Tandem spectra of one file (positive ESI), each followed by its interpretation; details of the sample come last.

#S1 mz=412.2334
79.0544;3|81.0702;5 = C6H9+|85.0650;75 = C5H9O+|87.0442;3|91.0545;2|93.0701;4|95.0493;3|95.0857;6 = C7H11+|97.0650;3|97.1012;3|99.0443;2|105.0337;3|105.0699;3|107.0857;18 = C8H11+|109.0649;15 = C7H9O+|115.0755;3|121.1013;12|123.0806;9 = C8H11O+|125.0963;8 = C8H13O+|131.0857;7 = C10H11+|133.1013;3|139.1119;6 = C9H15O+|145.1011;2|149.0599;22 = C9H9O2+|149.0963;21 = C10H13O+|163.1122;2|167.1069;100 = C10H15O2+|185.1175;21 = C10H17O3+|189.1281;2|195.0995;9|211.0964;4 = C11H15O4+|213.1283;2|231.1387;4|240.1573;39|249.1482;3
Identity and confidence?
C21H34NO7+; most likely C21H30O7 as [M+NH4]+. No structure assigned. Retention 7.8 min.

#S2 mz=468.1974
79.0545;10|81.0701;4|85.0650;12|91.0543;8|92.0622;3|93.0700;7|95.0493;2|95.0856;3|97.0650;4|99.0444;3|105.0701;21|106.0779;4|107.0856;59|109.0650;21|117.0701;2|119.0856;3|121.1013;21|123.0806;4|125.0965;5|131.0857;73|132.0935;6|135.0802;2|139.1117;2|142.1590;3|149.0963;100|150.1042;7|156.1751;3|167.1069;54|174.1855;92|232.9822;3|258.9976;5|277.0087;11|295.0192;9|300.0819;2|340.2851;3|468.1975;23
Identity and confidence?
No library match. Ranked ion formulas (unconfirmed): C21H30N3O9+, score 0.23. Low-mass fragments fit 174.1855 C10H24NO+, 167.1069 C10H15O2+, 149.0963 C10H13O+, 131.0857 C10H11+, 109.0650 C7H9O+, 107.0856 C8H11+, 105.0701 C8H9+, 93.0700 C7H9+, 91.0543 C7H7+, 85.0650 C5H9O+, 79.0545 C6H7+. Retention 7.7 min.

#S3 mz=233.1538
81.0701;8 = C6H9+|95.0493;7 = C6H7O+|95.0857;10 = C7H11+|99.0442;7 = C5H7O2+|105.0700;17 = C8H9+|107.0857;13 = C8H11+|109.0649;14 = C7H9O+|119.0857;15 = C9H11+|121.1014;10|123.0806;15 = C8H11O+|131.0856;18 = C10H11+|133.1012;16 = C10H13+|135.0807;11 = C9H11O+ (loss of C6H10O)|145.1013;28 = C11H13+ (loss of C4H8O2)|147.1172;14 = C11H15+ (loss of C4H6O2)|149.0964;14 = C10H13O+ (loss of C5H8O)|157.1015;15 = C12H13+ (loss of C3H8O2)|159.0806;7 = C11H11O+ (loss of C4H10O)|159.1172;33 = C12H15+ (loss of C3H6O2)|161.0964;25 = C11H13O+ (loss of C4H8O)|163.1119;9 = C11H15O+ (loss of C4H6O)|171.1170;13 = C13H15+ (loss of C2H6O2)|173.0966;21 = C12H13O+ (loss of C3H8O)|173.1328;28 = C13H17+ (loss of C2H4O2)|175.1120;25 = C12H15O+ (loss of C3H6O)|177.0914;7 = C11H13O2+ (loss of C4H8)|187.1119;17 = C13H15O+ (loss of C2H6O)|187.1483;23 = C14H19+ (loss of CH2O2)|188.1106;15|189.1276;41 = C13H17O+ (loss of C2H4O)|191.1065;8 = C12H15O2+ (loss of C3H6)|191.1433;23 = C13H19O+ (loss of C2H2O)|197.1325;11 = C15H17+ (loss of 2 H2O)|215.1072;55|215.1429;36 = C15H19O+ (loss of H2O)|233.1539;100 = C15H21O2+ precursor
Identity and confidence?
Composition C15H21O2+; not identified further. Retention 7.6 min.

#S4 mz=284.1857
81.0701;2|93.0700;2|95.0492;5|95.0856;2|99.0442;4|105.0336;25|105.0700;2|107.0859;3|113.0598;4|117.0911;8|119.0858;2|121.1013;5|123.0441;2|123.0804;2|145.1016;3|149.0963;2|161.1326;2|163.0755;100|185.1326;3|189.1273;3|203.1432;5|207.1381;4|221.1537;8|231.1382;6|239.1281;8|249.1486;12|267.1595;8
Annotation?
C15H26NO4+; most likely C15H22O4 as [M+NH4]+. No structure assigned. Some main peaks are unassigned, so the spectrum may be mixed. Retention 7.7 min.

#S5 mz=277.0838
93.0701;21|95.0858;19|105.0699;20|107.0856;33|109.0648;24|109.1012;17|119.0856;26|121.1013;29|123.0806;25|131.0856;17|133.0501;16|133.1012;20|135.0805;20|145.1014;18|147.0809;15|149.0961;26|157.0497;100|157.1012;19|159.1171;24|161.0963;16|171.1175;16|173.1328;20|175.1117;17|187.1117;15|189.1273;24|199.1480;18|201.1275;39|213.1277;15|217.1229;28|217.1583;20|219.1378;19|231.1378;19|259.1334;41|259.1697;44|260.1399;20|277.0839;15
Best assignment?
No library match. No formula scored well. Low-mass fragments fit 157.1012 C12H13+, 157.0497 C7H9O4+, 149.0961 C10H13O+, 135.0805 C9H11O+, 133.1012 C10H13+, 133.0501 C5H9O4+, 131.0856 C10H11+, 123.0806 C8H11O+, 119.0856 C9H11+, 109.1012 C8H13+, 109.0648 C7H9O+, 107.0856 C8H11+, 105.0699 C8H9+, 95.0858 C7H11+, 93.0701 C7H9+. Retention 7.7 min.

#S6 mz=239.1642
95.0492;14 = C6H7O+|105.0335;100 = C7H5O+|113.0597;13 = C6H9O2+|117.0910;3|121.1012;3|123.0440;2|163.0754;88
Best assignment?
C14H23O3+; most likely C14H22O3 as [M+H]+. No structure assigned. Retention 7.8 min.

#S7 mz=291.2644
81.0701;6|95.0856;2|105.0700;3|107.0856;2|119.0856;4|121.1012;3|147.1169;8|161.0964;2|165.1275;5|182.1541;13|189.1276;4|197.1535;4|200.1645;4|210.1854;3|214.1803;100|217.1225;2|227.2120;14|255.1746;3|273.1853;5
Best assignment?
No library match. Ranked ion formulas (unconfirmed): C15H35N2O3+, score 0.09. Low-mass fragments fit 81.0701 C6H9+. Retention 7.8 min.

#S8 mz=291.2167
81.0701;59 = C6H9+|97.0650;42 = C6H9O+|99.0806;56 = C6H11O+|105.0701;44 = C8H9+|107.0857;45 = C8H11+|109.0649;41 = C7H9O+|115.0756;68 = C6H11O2+|119.0857;35 = C9H11+|121.1013;44|131.0857;34 = C10H11+|133.1015;38 = C10H13+|145.1013;48 = C11H13+|149.0964;35 = C10H13O+|157.1020;37 = C12H13+|157.1225;98 = C9H17O2+|159.1171;51 = C12H15+|161.0965;38|171.1170;43|173.0966;36|173.1328;44 = C13H17+|175.1121;40 = C12H15O+|185.1324;36|187.1121;34|187.1478;33 = C14H19+|189.1277;40 = C13H17O+|201.1277;53|203.1437;34 = C14H19O+ (loss of CH12O4)|213.1275;34|215.1439;56|227.1436;48|231.1390;43|231.1746;51|245.1541;55|255.1753;34|273.1495;58|273.1853;100
Which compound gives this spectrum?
Tentative composition C15H31O5+. A better scan would help confirm this. Retention 7.6 min.

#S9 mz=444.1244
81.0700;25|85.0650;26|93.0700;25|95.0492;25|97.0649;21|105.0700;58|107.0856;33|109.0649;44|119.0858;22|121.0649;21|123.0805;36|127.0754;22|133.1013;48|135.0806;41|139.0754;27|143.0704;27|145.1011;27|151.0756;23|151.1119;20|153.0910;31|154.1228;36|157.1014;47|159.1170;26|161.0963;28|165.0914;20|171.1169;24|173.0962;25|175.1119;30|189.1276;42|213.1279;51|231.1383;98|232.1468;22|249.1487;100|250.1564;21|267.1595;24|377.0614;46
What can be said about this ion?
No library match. Ranked ion formulas (unconfirmed): C17H22N3O11+, score 0.18. Low-mass fragments fit 171.1169 C13H15+, 165.0914 C10H13O2+, 159.1170 C12H15+, 157.1014 C12H13+, 154.1228 C9H16NO+, 153.0910 C9H13O2+, 151.1119 C10H15O+, 151.0756 C9H11O2+, 145.1011 C11H13+, 143.0704 C7H11O3+, 139.0754 C8H11O2+, 135.0806 C9H11O+, 133.1013 C10H13+, 127.0754 C7H11O2+, 123.0805 C8H11O+, 121.0649 C8H9O+, 119.0858 C9H11+, 109.0649 C7H9O+, 107.0856 C8H11+, 105.0700 C8H9+, 97.0649 C6H9O+, 95.0492 C6H7O+, 93.0700 C7H9+, 85.0650 C5H9O+, 81.0700 C6H9+. Retention 7.6 min.

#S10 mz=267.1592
93.0700;52 = C7H9+|95.0492;56 = C6H7O+|95.0856;44 = C7H11+|97.0649;40 = C6H9O+|99.0441;92 = C5H7O2+|105.0699;50 = C8H9+|107.0856;82 = C8H11+|109.0650;81 = C7H9O+|119.0856;54 = C9H11+|121.0649;40 = C8H9O+|121.1013;67|123.0806;80 = C8H11O+|131.0857;40 = C10H11+|133.1012;58 = C10H13+|135.0805;51 = C9H11O+|137.0961;54 = C9H13O+|145.1012;60 = C11H13+|147.1169;69 = C11H15+|149.0962;56 = C10H13O+|159.1170;39 = C12H15+|161.0961;48 = C11H13O+|163.1119;39 = C11H15O+|171.1171;60 = C13H15+ (loss of C2H8O4)|173.0963;52 = C12H13O+ (loss of C3H10O3)|179.1075;41 = C11H15O2+ (loss of C4H8O2)|189.1275;67 = C13H17O+ (loss of C2H6O3)|191.1065;56 = C12H15O2+ (loss of C3H8O2)|193.0686;67|200.1560;61|207.0842;64|213.1639;68|231.1387;89 = C15H19O2+ (loss of 2 H2O)|231.1738;40|249.1307;63|249.1498;100|249.1862;79
Identity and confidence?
Composition C15H23O4+; not identified further. A better scan would help confirm this. Retention 7.7 min.

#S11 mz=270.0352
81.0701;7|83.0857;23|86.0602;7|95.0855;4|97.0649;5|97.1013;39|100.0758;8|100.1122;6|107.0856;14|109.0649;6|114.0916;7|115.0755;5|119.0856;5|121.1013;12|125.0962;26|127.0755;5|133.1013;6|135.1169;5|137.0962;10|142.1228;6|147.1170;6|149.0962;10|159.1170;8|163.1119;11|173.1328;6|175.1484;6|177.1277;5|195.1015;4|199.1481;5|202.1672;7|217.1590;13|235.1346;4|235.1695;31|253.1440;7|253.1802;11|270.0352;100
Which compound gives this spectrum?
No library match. No formula scored well. Retention 7.8 min.

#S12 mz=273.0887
81.0701;4 = C6H9+|95.0492;4 = C6H7O+|95.0855;3|98.9842;5 = H4O4P+|99.0805;20 = C6H11O+|107.0492;3|107.0855;3|109.1012;3|115.0542;4|117.0699;10 = C9H9+|121.1012;5|123.0806;3|123.1168;2|135.1169;11 = C10H15+|145.0650;2|159.1169;3|163.0755;24 = C10H11O2+|173.0962;4 = C12H13O+ (loss of H5O4P)|175.0156;100 = C6H8O4P+ (loss of C6H10O)|181.1221;2|182.0894;3|187.0155;52 = C7H8O4P+ (loss of C5H10O)|189.0906;2|191.1067;11 = C12H15O2+ (loss of H3O3P)|197.0364;3|205.0260;6 = C7H10O5P+ (loss of C5H8)|213.1277;2|215.0469;94 = C9H12O4P+ (loss of C3H6O)|215.1048;4|231.1383;3|237.1852;8|255.1384;6|255.1770;4|273.0871;5 = C12H18O5P+ precursor
What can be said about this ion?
Tentative composition C12H18O5P+. A better scan would help confirm this. Retention 7.7 min.

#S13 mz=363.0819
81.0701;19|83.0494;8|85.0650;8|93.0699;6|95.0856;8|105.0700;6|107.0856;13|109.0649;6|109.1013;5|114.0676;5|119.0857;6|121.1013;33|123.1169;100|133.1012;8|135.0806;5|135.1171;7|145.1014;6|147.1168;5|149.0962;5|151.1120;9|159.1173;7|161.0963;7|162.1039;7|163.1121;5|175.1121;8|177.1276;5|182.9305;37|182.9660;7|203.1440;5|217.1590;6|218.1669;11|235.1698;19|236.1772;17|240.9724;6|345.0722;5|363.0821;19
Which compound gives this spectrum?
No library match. No formula scored well. Low-mass fragments fit 159.1173 C12H15+, 151.1120 C10H15O+, 147.1168 C11H15+, 145.1014 C11H13+, 135.1171 C10H15+, 133.1012 C10H13+, 123.1169 C9H15+, 119.0857 C9H11+, 109.1013 C8H13+, 109.0649 C7H9O+, 107.0856 C8H11+, 105.0700 C8H9+, 95.0856 C7H11+, 93.0699 C7H9+, 85.0650 C5H9O+, 83.0494 C5H7O+, 81.0701 C6H9+. Retention 7.8 min.

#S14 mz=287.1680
81.0701;13 = C6H9+|85.0650;8 = C5H9O+|93.0700;15 = C7H9+|95.0856;20 = C7H11+|105.0700;13 = C8H9+|107.0856;23 = C8H11+|109.1013;26 = C8H13+|119.0856;23 = C9H11+|121.1012;25|123.1170;14 = C9H15+|127.1118;15 = C8H15O+|131.0855;8 = C10H11+|133.1013;40 = C10H13+|135.0805;8 = C9H11O+|135.1169;13 = C10H15+|145.1012;16 = C11H13+|147.1169;100 = C11H15+|149.0961;8 = C10H13O+|149.1327;19 = C11H17+|159.1170;18 = C12H15+|161.1326;15 = C12H17+|163.0580;12|171.1171;11 = C13H15+|173.1326;30 = C13H17+|175.1483;23 = C13H19+|185.1325;7 = C14H17+|191.0892;9 = C12H15S+ (loss of C3H12O3)|193.1590;8 = C13H21O+ (loss of C2H6O2S)|199.1484;8 = C15H19+ (loss of H8O3S)|201.1640;38 = C15H21+ (loss of H6O3S)|202.1715;10 = C15H22+•|203.1793;8 = C15H23+ (loss of H4O3S)|219.1745;35 = C15H23O+ (loss of H4O2S)|251.1459;17 = C15H23OS+ (loss of 2 H2O)|269.1569;67 = C15H25O2S+ (loss of H2O)|287.1670;42 = C15H27O3S+ precursor
Annotation?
C15H27O3S+; most likely C15H26O3S as [M+H]+. No structure assigned. A better scan would help confirm this. Retention 7.6 min.

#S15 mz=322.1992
130.1592;6 = C8H20N+|131.1626;2|175.1120;3|193.1225;3|229.1437;15 = C12H21O4+ (loss of C4H8NNa)|287.1866;5|290.1730;100 = C15H25NNaO3+ (loss of CH4O)|322.1993;62 = C16H29NNaO4+ precursor
What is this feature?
Tentative composition C16H29NNaO4+. Retention 7.9 min.

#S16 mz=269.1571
81.0713;10|93.0712;14|95.0869;15|97.0661;9|105.0713;15|107.0856;21 = C8H11+|109.0661;9|109.1013;15 = C8H13+|119.0857;21 = C9H11+|121.1013;27|123.0806;12 = C8H11O+|123.1170;9 = C9H15+|125.0962;74 = C8H13O+|131.0856;10 = C10H11+|133.1013;22 = C10H13+|135.1169;16 = C10H15+|137.0963;10 = C9H13O+|145.1013;27 = C11H13+|147.1170;37 = C11H15+|149.0962;12 = C10H13O+|151.1119;9 = C10H15O+|159.1171;55 = C12H15+|161.1326;18 = C12H17+|163.1119;11 = C11H15O+|172.1246;9|173.1327;65 = C13H17+ (loss of C2H8O2S)|175.1483;13 = C13H19+ (loss of C2H6O2S)|187.1483;11 = C14H19+ (loss of CH6O2S)|191.1434;11 = C13H19O+ (loss of C2H6OS)|201.1640;100 = C15H21+ (loss of H4O2S)|202.1718;20 = C15H22+•|219.1746;22 = C15H23O+ (loss of H2OS)|233.1546;22 = C15H21O2+ (loss of H4S)|251.1451;27|251.1643;12|269.1553;49 = C15H25O2S+ precursor
What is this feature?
C15H25O2S+; most likely C15H24O2S as [M+H]+. No structure assigned. Retention 7.7 min.

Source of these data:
Source given for the study: environmental samples
Acquired on: Q Exactive
Preparation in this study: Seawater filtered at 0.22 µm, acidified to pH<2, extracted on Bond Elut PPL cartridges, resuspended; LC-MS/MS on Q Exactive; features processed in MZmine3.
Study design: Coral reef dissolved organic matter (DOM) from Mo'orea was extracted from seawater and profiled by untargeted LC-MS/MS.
Setting: coral reef, Mo'orea
Method: Q Exactive LC-MS/MS, PPL extract
Material: seawater DOM (PPL extract)
Title: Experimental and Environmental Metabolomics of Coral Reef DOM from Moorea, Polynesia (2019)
